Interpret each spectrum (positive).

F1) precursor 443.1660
233.078, 1000 C11H14NaO4+
234.087, 132
235.093, 83 C11H16NaO4+
163.036, 64 C7H8NaO3+
335.059, 64
175.034, 63
344.096, 63
163.072, 60 C8H12NaO2+
266.254, 58
313.035, 57 C14H10NaO7+
Identity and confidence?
Ion formula probably C22H28NaO8+. Estimated probability 0.58. Retention time: 60 s.

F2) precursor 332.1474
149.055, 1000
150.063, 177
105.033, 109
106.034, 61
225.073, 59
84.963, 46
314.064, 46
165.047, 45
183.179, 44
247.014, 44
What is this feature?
Ion formula probably C18H22NO5+. This scan alone may not settle the call. Some main peaks are unassigned, so the spectrum may be mixed. Retention time: 55 s.

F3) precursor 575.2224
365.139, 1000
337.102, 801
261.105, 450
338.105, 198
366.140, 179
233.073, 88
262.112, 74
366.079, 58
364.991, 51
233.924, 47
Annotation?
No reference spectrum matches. Tentative formulas, best first: C28H35N2O11+, score 0.08. Retention time: 57 s.

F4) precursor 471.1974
337.105, 1000 C18H18NaO5+
261.108, 336 C13H18NaO4+
338.105, 184
157.089, 92
339.099, 83
233.072, 80
337.026, 65
338.067, 49
234.071, 49
Best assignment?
C24H32NaO8+; most likely C24H32O8 as [M+Na]+. No structure assigned. This scan alone may not settle the call. Estimated probability 0.77. Retention time: 54 s.

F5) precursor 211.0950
149.061, 1000 C9H9O2+ (piece *CCOC(=O)c1ccccc1)
105.030, 333
195.121, 115
211.097, 104 precursor
150.066, 103
105.010, 49
123.045, 48 C7H7O2+ (piece *OC(=O)c1ccccc1)
189.002, 47
204.977, 45
85.105, 43
What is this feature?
[M+H]+ of C11H14O4, probably 2-(2-Hydroxyethoxy)ethyl benzoate, O=C(OCCOCCO)c1ccccc1. This scan alone may not settle the call. Estimated probability 0.71. Retention time: 52 s.
Chance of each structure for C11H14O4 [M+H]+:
- 2-(2-Hydroxyethoxy)ethyl benzoate, O=C(OCCOCCO)c1ccccc1, p=0.71
- something else, p=0.29

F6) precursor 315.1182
149.060, 1000 C9H9O2+ (piece *CCOC(=O)c1ccccc1)
105.033, 113 C7H5O+ benzoyl
150.062, 108
149.021, 48
157.085, 44 C8H13O3+
What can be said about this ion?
[M+H]+ of C18H18O5, probably Diethylene glycol dibenzoate, O=C(OCCOCCOC(=O)c1ccccc1)c1ccccc1. This scan alone may not settle the call. Estimated probability 0.85. Retention time: 47 s.
Chance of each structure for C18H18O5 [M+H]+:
- Diethylene glycol dibenzoate, O=C(OCCOCCOC(=O)c1ccccc1)c1ccccc1, p=0.85
- something else, p=0.15

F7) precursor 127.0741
127.076, 1000 precursor
99.081, 143 C6H11O+ (loss of CO)
109.064, 126 C7H9O+ (loss of H2O)
85.967, 68
109.102, 63
103.121, 23
Which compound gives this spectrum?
C7H11O2+; most likely C7H10O2 as [M+H]+. No structure assigned. Estimated probability 0.72. Retention time: 57 s.
Chance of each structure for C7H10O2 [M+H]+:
- 4-hydroxy-3-methylidenehex-5-en-2-one, C=CC(O)C(=C)C(C)=O, p=0.15
- 2-(1-acetylcyclopropyl)acetaldehyde, CC(=O)C1(CC=O)CC1, p=0.04
- 3-hydroxycyclohex-2-ene-1-carbaldehyde, O=CC1C=C(O)CCC1, p=0.04
- something else, p=0.77

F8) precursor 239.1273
163.075, 1000 C10H11O2+ (loss of C3H8O2)
163.055, 331
105.038, 203
221.117, 104 C13H17O3+ (loss of H2O)
117.091, 98 C6H13O2+
164.066, 89
157.067, 78 C11H9O+ (loss of C2H10O3)
179.081, 68
223.174, 64
141.063, 60
Annotation?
C13H19O4+; most likely C13H18O4 as [M+H]+. No structure assigned. Estimated probability 0.81. Retention time: 59 s.
Chance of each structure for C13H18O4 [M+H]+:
- 1-(2-hydroxypropoxy)propan-2-yl benzoate, CC(O)COCC(C)OC(=O)c1ccccc1, p=0.36
- 1-(1-hydroxypropan-2-yloxy)propan-2-yl benzoate, CC(CO)OCC(C)OC(=O)c1ccccc1, p=0.10
- something else, p=0.54

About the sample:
Sample origin: Homo sapiens
MS platform: maXis
Study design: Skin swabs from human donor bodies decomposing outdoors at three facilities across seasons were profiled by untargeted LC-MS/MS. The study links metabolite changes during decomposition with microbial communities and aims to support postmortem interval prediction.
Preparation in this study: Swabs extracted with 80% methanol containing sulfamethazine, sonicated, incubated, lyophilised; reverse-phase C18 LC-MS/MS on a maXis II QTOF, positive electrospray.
Extract: 80% methanol
Material: skin swab
Treatment: decomposition of donor body outdoors
Clinical group: deceased
Method: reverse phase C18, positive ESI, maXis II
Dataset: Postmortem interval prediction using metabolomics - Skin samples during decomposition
